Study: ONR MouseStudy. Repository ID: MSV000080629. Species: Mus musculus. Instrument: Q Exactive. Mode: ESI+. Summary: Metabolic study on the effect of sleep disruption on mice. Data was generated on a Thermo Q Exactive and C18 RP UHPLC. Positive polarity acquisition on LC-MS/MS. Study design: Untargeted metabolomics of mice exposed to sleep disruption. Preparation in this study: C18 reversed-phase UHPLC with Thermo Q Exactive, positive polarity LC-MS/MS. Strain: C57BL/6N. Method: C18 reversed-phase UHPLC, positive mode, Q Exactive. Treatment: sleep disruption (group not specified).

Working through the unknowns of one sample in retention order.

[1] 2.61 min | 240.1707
strong (>30%): 114.0663 [C4H8N3O+] 208.1446 [C11H18N3O+] 240.1709 [precursor]
medium (5-30%): 71.0495 [C4H7O+] 95.0857 [C7H11+] 111.0805 [C7H11O+] 127.1118 [C8H15O+] 129.0910 [C7H13O2+] 209.1479 222.1618
-> Best ion formula, uncertain: C12H22N3O2+. Estimated probability 0.80.

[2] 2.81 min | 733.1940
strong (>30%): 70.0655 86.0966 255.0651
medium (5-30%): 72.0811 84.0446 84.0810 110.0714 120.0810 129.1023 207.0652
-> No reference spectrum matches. Formula: undetermined. By mass alone: 120.0810 C8H10N+, 86.0966 C5H12N+, 84.0810 C5H10N+, 84.0446 C4H6NO+, 72.0811 C4H10N+, 70.0655 C4H8N+. Often a marker: 120.0810 (phenylalanine immonium), 86.0966 (leucine or isoleucine immonium), 84.0810 (lysine or pipecolate immonium); isomers are possible.

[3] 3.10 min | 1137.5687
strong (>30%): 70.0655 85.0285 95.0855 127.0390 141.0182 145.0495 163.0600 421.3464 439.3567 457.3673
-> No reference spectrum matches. Formula: undetermined. By mass alone: 95.0855 C7H11+, 85.0285 C4H5O2+, 70.0655 C4H8N+. Often a marker: 70.0655 (proline immonium); isomers are possible.

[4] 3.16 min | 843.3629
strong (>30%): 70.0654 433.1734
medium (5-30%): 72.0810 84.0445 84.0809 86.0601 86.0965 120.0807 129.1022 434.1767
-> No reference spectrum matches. Formula: undetermined. By mass alone: 120.0807 C8H10N+, 86.0965 C5H12N+, 86.0601 C4H8NO+, 84.0809 C5H10N+, 84.0445 C4H6NO+, 72.0810 C4H10N+, 70.0654 C4H8N+. Often a marker: 86.0965 (leucine or isoleucine immonium), 70.0654 (proline immonium); isomers are possible.

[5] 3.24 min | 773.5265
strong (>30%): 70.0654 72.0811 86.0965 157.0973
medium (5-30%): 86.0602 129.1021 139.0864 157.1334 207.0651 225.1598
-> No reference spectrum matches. Formula: undetermined. By mass alone: 86.0965 C5H12N+, 86.0602 C4H8NO+, 72.0811 C4H10N+, 70.0654 C4H8N+. Often a marker: 86.0965 (leucine or isoleucine immonium), 70.0654 (proline immonium); isomers are possible.

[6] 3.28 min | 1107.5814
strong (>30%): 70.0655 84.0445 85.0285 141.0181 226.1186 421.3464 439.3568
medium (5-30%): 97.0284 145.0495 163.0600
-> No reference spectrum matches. Formula: undetermined. By mass alone: 85.0285 C4H5O2+, 84.0445 C4H6NO+, 70.0655 C4H8N+. Often a marker: 84.0445 (glutamate or glutamine fragment), 70.0655 (proline immonium); isomers are possible.

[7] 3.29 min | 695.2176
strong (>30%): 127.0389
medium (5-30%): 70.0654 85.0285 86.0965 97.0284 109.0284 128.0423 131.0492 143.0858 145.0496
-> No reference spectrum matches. Formula: undetermined. By mass alone: 143.0858 C11H11+, 86.0965 C5H12N+, 85.0285 C4H5O2+, 70.0654 C4H8N+.

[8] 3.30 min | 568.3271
strong (>30%): 104.1069 [C5H14NO+] 184.0733 [C5H15NO4P+]
medium (5-30%): 70.0654 [C4H8N+] 86.0965 [C5H12N+] 124.9997 [C2H6O4P+] 568.3260 [precursor]
weak (<5%): 60.0812 [C3H10N+] 72.0811 [C4H10N+] 167.0704 185.0766
-> Tentatively the lipid PC 18:1;O2 (C26H50NO10P, [M+H]+). Estimated probability 0.82.

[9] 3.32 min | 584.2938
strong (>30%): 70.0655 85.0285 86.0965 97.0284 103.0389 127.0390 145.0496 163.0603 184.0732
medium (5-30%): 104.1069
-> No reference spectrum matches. Formula: undetermined. By mass alone: 104.1069 C5H14NO+, 103.0389 C4H7O3+, 86.0965 C5H12N+, 85.0285 C4H5O2+, 70.0655 C4H8N+. Often a marker: 104.1069 (choline), 70.0655 (proline immonium); isomers are possible.

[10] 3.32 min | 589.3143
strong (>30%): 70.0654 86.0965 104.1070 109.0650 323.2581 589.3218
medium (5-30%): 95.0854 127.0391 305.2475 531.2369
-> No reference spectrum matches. Formula: undetermined. By mass alone: 109.0650 C7H9O+, 104.1070 C5H14NO+, 95.0854 C7H11+, 86.0965 C5H12N+, 70.0654 C4H8N+. Often a marker: 104.1070 (choline), 70.0654 (proline immonium); isomers are possible.

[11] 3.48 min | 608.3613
strong (>30%): 93.0699 [C7H9+]
medium (5-30%): 70.0654 81.0700 [C6H9+] 86.0965 95.0856 [C7H11+] 109.1011 [C8H13+] 123.1167 [C9H15+] 177.0544 [C10H9O3+] 289.2518 [C20H33O+] 307.2625 [C20H35O2+]
-> C29H54NO12+; most likely C29H50O12 as [M+NH4]+. No structure assigned. This scan alone may not settle the call. Estimated probability 0.87.

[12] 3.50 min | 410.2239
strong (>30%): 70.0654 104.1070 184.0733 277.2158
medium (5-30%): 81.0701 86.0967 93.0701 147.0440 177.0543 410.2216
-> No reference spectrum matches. Formula: undetermined. By mass alone: 104.1070 C5H14NO+, 93.0701 C7H9+, 86.0967 C5H12N+, 81.0701 C6H9+, 70.0654 C4H8N+. Often a marker: 104.1070 (choline), 70.0654 (proline immonium); isomers are possible.

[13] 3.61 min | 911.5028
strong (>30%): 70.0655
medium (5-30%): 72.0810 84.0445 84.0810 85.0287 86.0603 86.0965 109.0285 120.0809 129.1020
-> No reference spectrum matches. Formula: undetermined. By mass alone: 120.0809 C8H10N+, 86.0965 C5H12N+, 86.0603 C4H8NO+, 85.0287 C4H5O2+, 84.0810 C5H10N+, 84.0445 C4H6NO+, 72.0810 C4H10N+, 70.0655 C4H8N+. Often a marker: 84.0810 (lysine or pipecolate immonium), 70.0655 (proline immonium); isomers are possible.

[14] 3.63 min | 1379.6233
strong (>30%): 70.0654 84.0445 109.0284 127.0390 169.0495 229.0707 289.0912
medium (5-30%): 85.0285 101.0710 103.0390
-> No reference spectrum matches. Formula: undetermined. By mass alone: 103.0390 C4H7O3+, 101.0710 C4H9N2O+, 85.0285 C4H5O2+, 84.0445 C4H6NO+, 70.0654 C4H8N+. Often a marker: 84.0445 (glutamate or glutamine fragment), 70.0654 (proline immonium); isomers are possible.

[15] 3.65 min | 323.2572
strong (>30%): 69.0702 [C5H9+] 109.0649 [C7H9O+] 256.1079 268.1077
medium (5-30%): 81.0701 [C6H9+] 95.0856 [C7H11+] 107.0856 [C8H11+] 109.1013 [C8H13+] 121.1012 [C9H13+] 323.2576 [precursor]
-> Ion formula C20H35O3+; adduct and structure open. Estimated probability 1.00.

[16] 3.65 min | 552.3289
strong (>30%): 104.1070 [C5H14NO+] 184.0734 [C5H15NO4P+]
medium (5-30%): 86.0966 [C5H12N+] 124.9997 [C2H6O4P+] 185.0773
weak (<5%): 60.0812 70.0654 137.0596 177.0551 552.3293 [precursor]
-> Tentatively the lipid LPC 18:2;O2 (C26H50NO9P, [M+H]+). Estimated probability 0.90.

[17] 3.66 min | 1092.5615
strong (>30%): 70.0654 84.0445 85.0285 [C4H5O2+] 86.0967 141.0182 [C6H5O4+] 421.3484 [C30H45O+] 439.3566 [C30H47O2+]
medium (5-30%): 71.0495 [C4H7O+] 109.0285 [C6H5O2+] 109.1011 [C8H13+]
-> Best ion formula, uncertain: C52H86NO23+. Estimated probability 0.56.

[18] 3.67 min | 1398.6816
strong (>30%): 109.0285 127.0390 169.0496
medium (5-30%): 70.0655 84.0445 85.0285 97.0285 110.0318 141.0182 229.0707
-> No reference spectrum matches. Formula: undetermined. By mass alone: 85.0285 C4H5O2+, 84.0445 C4H6NO+, 70.0655 C4H8N+. Often a marker: 70.0655 (proline immonium); isomers are possible.

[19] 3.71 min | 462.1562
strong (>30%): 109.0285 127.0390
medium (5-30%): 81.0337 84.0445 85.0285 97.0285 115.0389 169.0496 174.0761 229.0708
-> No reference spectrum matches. Ranked ion formulas (unconfirmed): C26H24NO7+ (score 0.12, explains 97%). By mass alone: 115.0389 C5H7O3+, 85.0285 C4H5O2+, 84.0445 C4H6NO+, 81.0337 C5H5O+.

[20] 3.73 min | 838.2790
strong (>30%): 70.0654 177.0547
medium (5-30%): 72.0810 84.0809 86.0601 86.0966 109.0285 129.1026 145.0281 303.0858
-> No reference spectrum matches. Formula: undetermined. By mass alone: 129.1026 C6H13N2O+, 86.0966 C5H12N+, 86.0601 C4H8NO+, 84.0809 C5H10N+, 72.0810 C4H10N+, 70.0654 C4H8N+. Often a marker: 70.0654 (proline immonium); isomers are possible.

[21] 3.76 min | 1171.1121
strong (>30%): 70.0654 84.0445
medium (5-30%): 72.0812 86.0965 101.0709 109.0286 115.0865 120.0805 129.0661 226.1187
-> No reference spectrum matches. Formula: undetermined. By mass alone: 120.0805 C8H10N+, 115.0865 C5H11N2O+, 101.0709 C4H9N2O+, 86.0965 C5H12N+, 84.0445 C4H6NO+, 72.0812 C4H10N+, 70.0654 C4H8N+. Often a marker: 86.0965 (leucine or isoleucine immonium), 84.0445 (glutamate or glutamine fragment), 70.0654 (proline immonium); isomers are possible.

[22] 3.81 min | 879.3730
strong (>30%): 177.0546 [C10H9O3+]
medium (5-30%): 70.0655 [C4H8N+] 72.0811 [C4H10N+] 145.0284 [C9H5O2+] 178.0581 265.1543 [C14H21N2O3+] 291.1331 [C15H19N2O4+] 325.1067 351.0862 439.1863 [C24H27N2O6+]
-> C48H55N4O12+; most likely C48H54N4O12 as [M+H]+. No structure assigned. Estimated probability 0.88.

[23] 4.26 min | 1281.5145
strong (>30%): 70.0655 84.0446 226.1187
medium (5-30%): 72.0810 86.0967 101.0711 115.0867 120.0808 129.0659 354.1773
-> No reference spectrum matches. Formula: undetermined. By mass alone: 120.0808 C8H10N+, 115.0867 C5H11N2O+, 101.0711 C4H9N2O+, 86.0967 C5H12N+, 84.0446 C4H6NO+, 72.0810 C4H10N+, 70.0655 C4H8N+. Often a marker: 84.0446 (glutamate or glutamine fragment), 70.0655 (proline immonium); isomers are possible.

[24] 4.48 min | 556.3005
strong (>30%): 104.1071 [C5H14NO+] 271.0600 497.2276 [C23H39NaO8P+]
medium (5-30%): 86.0966 [C5H12N+] 125.0959 [C8H13O+] 146.9819 [C2H5NaO4P+] 373.2354 498.2324
weak (<5%): 105.1104 374.2382
-> C26H48NNaO8P+; most likely C26H48NO8P as [M+Na]+. No structure assigned. Estimated probability 0.80.
Candidates for C26H48NO8P [M+Na]+, with the chance of each: CCCCCc1oc(CCCCCCC(=O)OCC(O)COP(=O)([O-])OCC[N+](C)(C)C)c(C)c1C (in silico): 0.12; CCCCCc1oc(CCCCCCC(=O)OC(CO)COP(=O)([O-])OCC[N+](C)(C)C)c(C)c1C (in silico): 0.05; none of these: 0.83

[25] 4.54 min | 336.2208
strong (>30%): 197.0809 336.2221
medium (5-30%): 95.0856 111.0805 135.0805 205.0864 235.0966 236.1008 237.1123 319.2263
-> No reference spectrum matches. Formula: undetermined. By mass alone: 95.0856 C7H11+.

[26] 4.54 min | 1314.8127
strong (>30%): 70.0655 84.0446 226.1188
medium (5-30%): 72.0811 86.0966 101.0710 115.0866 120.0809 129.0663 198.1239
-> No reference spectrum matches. Formula: undetermined. By mass alone: 120.0809 C8H10N+, 115.0866 C5H11N2O+, 101.0710 C4H9N2O+, 86.0966 C5H12N+, 84.0446 C4H6NO+, 72.0811 C4H10N+, 70.0655 C4H8N+. Often a marker: 120.0809 (phenylalanine immonium), 84.0446 (glutamate or glutamine fragment), 70.0655 (proline immonium); isomers are possible.

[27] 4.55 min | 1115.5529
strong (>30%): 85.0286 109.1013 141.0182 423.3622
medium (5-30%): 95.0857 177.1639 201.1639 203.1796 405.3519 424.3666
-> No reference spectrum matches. Formula: undetermined. By mass alone: 109.1013 C8H13+, 95.0857 C7H11+, 85.0286 C4H5O2+.

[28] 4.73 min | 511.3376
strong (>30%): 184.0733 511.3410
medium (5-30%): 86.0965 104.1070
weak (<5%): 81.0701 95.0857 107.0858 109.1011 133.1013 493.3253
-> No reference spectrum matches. Formula: undetermined. Losses from the precursor: H2O to 493.3253. By mass alone: 133.1013 C10H13+, 109.1011 C8H13+, 107.0858 C8H11+, 104.1070 C5H14NO+, 95.0857 C7H11+, 86.0965 C5H12N+, 81.0701 C6H9+. Often a marker: 104.1070 (choline); isomers are possible.

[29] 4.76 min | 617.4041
strong (>30%): 81.0699 [C6H9+] 95.0855 [C7H11+] 107.0856 [C8H11+] 109.1012 [C8H13+] 121.1013 [C9H13+] 135.1165 [C10H15+] 203.1796 [C15H23+] 283.0183
medium (5-30%): 133.1015 [C10H13+] 335.2580 [C21H35O3+]
-> Ion formula C36H57O8+; adduct and structure open. Estimated probability 1.00.
Candidates for C36H58O9 [M+H-H2O]+, with the chance of each: soyasapogenol B 3-O-beta-glucuronide, CC1(C)CC(O)C2(C)CCC3(C)C(=CCC4C5(C)CCC(OC6OC(C(=O)O)C(O)C(O)C6O)C(C)(CO)C5CCC43C)C2C1: 0.21; none of these: 0.79

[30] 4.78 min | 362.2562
strong (>30%): 229.1434 [C12H21O4+]
medium (5-30%): 81.0700 [C6H9+] 97.1012 [C7H13+] 125.0961 [C8H13O+] 139.1117 [C9H15O+] 147.1167 [C11H15+] 165.1275 [C11H17O+] 189.1120 [C9H17O4+] 230.1469 257.1898
-> C18H36NO6+; most likely C18H32O6 as [M+NH4]+. No structure assigned. Estimated probability 0.76.

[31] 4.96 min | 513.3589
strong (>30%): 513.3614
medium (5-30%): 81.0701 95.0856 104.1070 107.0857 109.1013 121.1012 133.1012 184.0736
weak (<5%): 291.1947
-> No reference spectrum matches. Formula: undetermined. By mass alone: 133.1012 C10H13+, 121.1012 C9H13+, 109.1013 C8H13+, 107.0857 C8H11+, 104.1070 C5H14NO+, 95.0856 C7H11+, 81.0701 C6H9+. Often a marker: 104.1070 (choline); isomers are possible.

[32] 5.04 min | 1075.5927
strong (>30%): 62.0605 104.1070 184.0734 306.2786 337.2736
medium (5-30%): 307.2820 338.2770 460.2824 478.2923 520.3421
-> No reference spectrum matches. Formula: undetermined. By mass alone: 104.1070 C5H14NO+, 62.0605 C2H8NO+. Often a marker: 104.1070 (choline); isomers are possible.

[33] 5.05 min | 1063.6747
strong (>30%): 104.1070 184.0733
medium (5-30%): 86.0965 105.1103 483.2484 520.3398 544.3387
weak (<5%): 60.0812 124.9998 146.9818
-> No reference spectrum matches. Formula: undetermined. By mass alone: 104.1070 C5H14NO+, 86.0965 C5H12N+. Often a marker: 104.1070 (choline); isomers are possible.

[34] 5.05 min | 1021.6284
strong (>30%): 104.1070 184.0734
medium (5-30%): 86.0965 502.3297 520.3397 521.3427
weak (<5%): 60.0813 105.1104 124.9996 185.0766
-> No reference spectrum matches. Formula: undetermined. By mass alone: 104.1070 C5H14NO+, 86.0965 C5H12N+. Often a marker: 104.1070 (choline); isomers are possible.

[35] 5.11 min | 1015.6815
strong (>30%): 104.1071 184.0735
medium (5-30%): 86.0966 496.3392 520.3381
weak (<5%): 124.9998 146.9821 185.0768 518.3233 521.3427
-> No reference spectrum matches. Formula: undetermined. By mass alone: 104.1071 C5H14NO+, 86.0966 C5H12N+. Often a marker: 104.1071 (choline); isomers are possible.

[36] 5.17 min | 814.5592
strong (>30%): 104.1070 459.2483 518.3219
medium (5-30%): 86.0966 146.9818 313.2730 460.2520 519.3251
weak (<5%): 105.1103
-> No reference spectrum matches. Formula: undetermined. By mass alone: 104.1070 C5H14NO+, 86.0966 C5H12N+. Often a marker: 104.1070 (choline); isomers are possible.
